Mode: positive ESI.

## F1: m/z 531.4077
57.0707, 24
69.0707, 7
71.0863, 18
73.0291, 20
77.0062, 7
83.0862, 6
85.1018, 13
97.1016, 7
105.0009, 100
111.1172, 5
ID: Likely CCCCCCCCCCCCOC(=O)CCSCCC(=O)OCCCCCCC(O)CCCCC or a close isomer (C30H58O5S, [M+H]+). Confidence 0.86. Eluted at 8.0 min.
Assigned peaks: 57.0707 C4H9+; 69.0707 C5H9+; 71.0863 C5H11+; 73.0291 C3H5O2+; 77.0062 C2H5OS+; 83.0862 C6H11+; 85.1018 C6H13+; 97.1016 C7H13+; 105.0009 C3H5O2S+; 111.1172 C8H15+
Structure candidates for C30H58O5S [M+H]+, most likely first: Didodecyl 3,3'-sulphinylbispropionate, CCCCCCCCCCCCOC(=O)CC[S+]([O-])CCC(=O)OCCCCCCCCCCCC, p=0.30; CCCCCCCCCCCCOC(=O)CCSCCC(=O)OCCCCCCC(O)CCCCC, p=0.05; CCCCCCCCCCCCOC(=O)CCSCC(O)C(=O)OCCCCCCCCCCCC, p=0.04; CC(C)CCCCCCCCCOC(=O)CC[S+]([O-])CCC(=O)OCCCCCCCCCC(C)C (in silico), p=0.03; CCCCCCCCCCCCOC(=O)CCSCCC(=O)OCCCCCCCCCCCCO (in silico), p=0.03; other, p=0.55

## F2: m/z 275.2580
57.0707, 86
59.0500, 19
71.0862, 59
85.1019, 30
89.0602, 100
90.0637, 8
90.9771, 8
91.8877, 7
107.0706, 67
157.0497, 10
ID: Likely 2-(2-dodecoxyethoxy)ethanol, CCCCCCCCCCCCOCCOCCO or a close isomer (C16H34O3, [M+H]+). Confidence 0.76. Eluted at 6.1 min.
Assigned peaks: 57.0707 C4H9+; 59.0500 C3H7O+; 71.0862 C5H11+; 85.1019 C6H13+; 107.0706 C4H11O3+
Structure candidates for C16H34O3 [M+H]+, most likely first: 2-(2-dodecoxyethoxy)ethanol, CCCCCCCCCCCCOCCOCCO, p=0.76; other, p=0.24

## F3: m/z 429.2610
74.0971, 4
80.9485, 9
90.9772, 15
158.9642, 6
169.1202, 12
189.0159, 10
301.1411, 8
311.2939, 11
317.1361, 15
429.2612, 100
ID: Ion formula probably C24H38NaO5+. Eluted at 6.3 min.

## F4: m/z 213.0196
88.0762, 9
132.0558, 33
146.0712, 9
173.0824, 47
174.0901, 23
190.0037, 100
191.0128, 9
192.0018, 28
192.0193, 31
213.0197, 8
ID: Likely iron adduct ion: FeC6H11N3O2+. Confidence 0.92. Eluted at 8.0 min.

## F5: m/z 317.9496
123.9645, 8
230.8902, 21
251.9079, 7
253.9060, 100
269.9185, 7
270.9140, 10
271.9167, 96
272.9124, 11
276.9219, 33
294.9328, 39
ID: Reads as inorganic or metal-containing ion. Confidence 0.80. Eluted at 7.6 min.

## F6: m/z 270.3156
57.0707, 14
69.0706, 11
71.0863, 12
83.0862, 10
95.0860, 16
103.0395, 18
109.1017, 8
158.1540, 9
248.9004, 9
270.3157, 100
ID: Ion formula probably C18H40N+. Eluted at 6.2 min.

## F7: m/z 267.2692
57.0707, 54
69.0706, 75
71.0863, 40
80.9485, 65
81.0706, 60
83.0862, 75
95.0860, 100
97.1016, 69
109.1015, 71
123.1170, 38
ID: A weak lead: FOH 18:2, C18H34O, [M+H]+. Confidence 0.51. Eluted at 6.4 min.
Assigned peaks: 57.0707 C4H9+; 69.0706 C5H9+; 71.0863 C5H11+; 81.0706 C6H9+; 83.0862 C6H11+; 95.0860 C7H11+; 97.1016 C7H13+; 109.1015 C8H13+; 123.1170 C9H15+

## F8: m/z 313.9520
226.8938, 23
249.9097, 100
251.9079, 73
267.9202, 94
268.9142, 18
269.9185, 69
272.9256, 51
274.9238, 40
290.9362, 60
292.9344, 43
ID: Reads as inorganic or metal-containing ion. Confidence 0.80. Eluted at 7.4 min.

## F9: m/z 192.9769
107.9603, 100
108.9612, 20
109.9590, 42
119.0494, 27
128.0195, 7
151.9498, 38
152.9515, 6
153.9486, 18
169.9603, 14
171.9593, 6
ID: Reads as inorganic or metal-containing ion. Confidence 0.80. Eluted at 7.2 min.

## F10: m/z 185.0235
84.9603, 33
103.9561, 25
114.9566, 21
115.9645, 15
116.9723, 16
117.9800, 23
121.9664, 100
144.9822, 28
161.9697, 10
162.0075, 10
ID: Reads as inorganic or metal-containing ion. Confidence 0.80. Eluted at 6.4 min.

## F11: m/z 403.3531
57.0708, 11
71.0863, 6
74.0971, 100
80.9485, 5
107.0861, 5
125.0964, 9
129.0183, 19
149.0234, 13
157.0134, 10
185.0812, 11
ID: Tentative formulas, best first: C22H47N2O4+ (62% of fragment height). Assuming C22H47N2O4+: fragment formulas: 185.0812 C9H13O4+, 129.0183 C5H5O4+, 125.0964 C8H13O+, 107.0861 C8H11+, 74.0971 C4H12N+, 71.0863 C5H11+, 57.0708 C4H9+. Eluted at 6.0 min.

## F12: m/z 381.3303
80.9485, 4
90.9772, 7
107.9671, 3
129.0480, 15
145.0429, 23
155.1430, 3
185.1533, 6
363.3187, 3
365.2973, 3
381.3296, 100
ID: No annotation. Eluted at 6.4 min.

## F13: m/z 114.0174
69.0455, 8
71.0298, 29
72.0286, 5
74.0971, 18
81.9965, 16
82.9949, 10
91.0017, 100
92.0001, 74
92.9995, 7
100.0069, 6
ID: Unknown. Eluted at 6.7 min.

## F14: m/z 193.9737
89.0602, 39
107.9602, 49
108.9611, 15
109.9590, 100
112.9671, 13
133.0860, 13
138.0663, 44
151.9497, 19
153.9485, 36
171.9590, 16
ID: Unassigned. Eluted at 6.3 min.

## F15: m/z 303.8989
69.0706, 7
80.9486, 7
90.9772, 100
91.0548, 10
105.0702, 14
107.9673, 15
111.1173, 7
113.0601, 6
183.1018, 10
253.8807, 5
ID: Reads as inorganic or metal-containing ion. Confidence 0.80. Eluted at 6.4 min.

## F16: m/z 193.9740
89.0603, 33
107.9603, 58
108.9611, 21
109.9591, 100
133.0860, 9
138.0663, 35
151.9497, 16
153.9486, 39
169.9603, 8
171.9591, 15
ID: No confident match or formula. Eluted at 6.8 min.

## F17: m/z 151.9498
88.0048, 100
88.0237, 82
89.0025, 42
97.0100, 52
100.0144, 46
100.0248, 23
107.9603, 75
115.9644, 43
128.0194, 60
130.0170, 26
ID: Mass differences fit CO2 to 107.9603. Eluted at 6.7 min.

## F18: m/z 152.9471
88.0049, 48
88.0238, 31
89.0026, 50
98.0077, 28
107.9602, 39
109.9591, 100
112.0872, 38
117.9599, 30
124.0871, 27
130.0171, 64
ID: No annotation. Eluted at 7.0 min.

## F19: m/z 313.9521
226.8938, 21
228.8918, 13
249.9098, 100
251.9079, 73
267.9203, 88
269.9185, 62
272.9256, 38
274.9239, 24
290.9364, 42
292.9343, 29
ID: Reads as inorganic or metal-containing ion. Confidence 0.80. Eluted at 8.1 min.

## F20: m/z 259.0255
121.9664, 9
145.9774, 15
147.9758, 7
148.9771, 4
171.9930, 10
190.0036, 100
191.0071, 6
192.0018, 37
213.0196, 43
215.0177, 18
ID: Likely iron adduct ion: FeC7H13N3O4+. Confidence 0.78. Eluted at 8.1 min.

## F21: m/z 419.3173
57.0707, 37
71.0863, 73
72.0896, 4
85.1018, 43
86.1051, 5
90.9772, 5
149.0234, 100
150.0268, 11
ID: Small ions: 85.1018 C6H13+, 71.0863 C5H11+. Tentative formulas, best first: C26H43O4+ (56% of fragment height). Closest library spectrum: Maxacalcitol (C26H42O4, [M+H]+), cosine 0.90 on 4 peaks; too weak to name it. Eluted at 7.2 min.

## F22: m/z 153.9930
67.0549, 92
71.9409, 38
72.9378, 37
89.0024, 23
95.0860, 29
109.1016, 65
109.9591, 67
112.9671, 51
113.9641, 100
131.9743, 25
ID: Unassigned. Eluted at 6.6 min.

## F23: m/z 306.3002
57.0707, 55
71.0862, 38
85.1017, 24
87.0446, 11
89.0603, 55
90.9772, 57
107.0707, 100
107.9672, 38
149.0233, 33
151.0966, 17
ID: Ion formula probably C17H40NO3+. Confidence 0.87. Eluted at 6.2 min.
Assigned peaks: 57.0707 C4H9+; 71.0862 C5H11+; 85.1017 C6H13+; 87.0446 C4H7O2+; 107.0707 C4H11O3+
Structure candidates for C17H36O3 [M+NH4]+, most likely first: 2-(2-tridecoxyethoxy)ethanol, CCCCCCCCCCCCCOCCOCCO, p=0.14; other, p=0.86

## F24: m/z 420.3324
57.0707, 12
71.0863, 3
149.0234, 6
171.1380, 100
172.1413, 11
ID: Likely Triethylene glycol bis(2-ethylhexanoate), CCCCC(CC)C(=O)OCCOCCOCCOC(=O)C(CC)CCCC (C22H42O6, [M+NH4]+). Confidence 0.76. Eluted at 6.7 min.
Assigned peaks: 57.0707 C4H9+ from *CCCC; 171.1380 C10H19O2+ from *CCOC(=O)C(CC)CCCC
Structure candidates for C22H42O6 [M+NH4]+, most likely first: Triethylene glycol bis(2-ethylhexanoate), CCCCC(CC)C(=O)OCCOCCOCCOC(=O)C(CC)CCCC, p=0.76; other, p=0.24

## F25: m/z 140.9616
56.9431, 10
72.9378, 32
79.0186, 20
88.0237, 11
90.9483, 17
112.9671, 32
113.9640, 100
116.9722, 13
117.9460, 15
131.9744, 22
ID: Reads as inorganic or metal-containing ion. Confidence 0.80. Eluted at 6.1 min.

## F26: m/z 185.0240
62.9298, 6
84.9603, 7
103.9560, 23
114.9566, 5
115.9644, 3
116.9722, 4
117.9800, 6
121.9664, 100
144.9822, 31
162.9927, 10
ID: Reads as inorganic or metal-containing ion. Confidence 0.80. Eluted at 7.1 min.

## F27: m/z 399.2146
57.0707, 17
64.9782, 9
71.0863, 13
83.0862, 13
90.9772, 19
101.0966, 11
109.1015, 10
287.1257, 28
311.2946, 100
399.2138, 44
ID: Ion formula probably C22H32NaO5+. Eluted at 6.2 min.

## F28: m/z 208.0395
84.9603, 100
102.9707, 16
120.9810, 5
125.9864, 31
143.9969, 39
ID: Likely calcium adduct ion: CaC7H10N3O2+. Confidence 0.80. Eluted at 6.2 min.

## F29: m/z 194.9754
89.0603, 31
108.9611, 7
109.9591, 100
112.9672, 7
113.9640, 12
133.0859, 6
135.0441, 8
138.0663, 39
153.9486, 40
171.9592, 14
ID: Reads as inorganic or metal-containing ion. Confidence 0.80. Eluted at 6.5 min.

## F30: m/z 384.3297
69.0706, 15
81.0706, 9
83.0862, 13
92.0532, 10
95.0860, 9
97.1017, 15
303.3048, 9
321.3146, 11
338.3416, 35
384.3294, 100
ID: Small ions: 97.1017 C7H13+, 95.0860 C7H11+, 83.0862 C6H11+, 81.0706 C6H9+, 69.0706 C5H9+. Tentative formulas, best first: C23H46NOS+ (82% of fragment height). Eluted at 6.9 min.

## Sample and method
Instrument: Q Exactive
Study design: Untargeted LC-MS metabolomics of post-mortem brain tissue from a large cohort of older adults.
Run type: blank
Dataset: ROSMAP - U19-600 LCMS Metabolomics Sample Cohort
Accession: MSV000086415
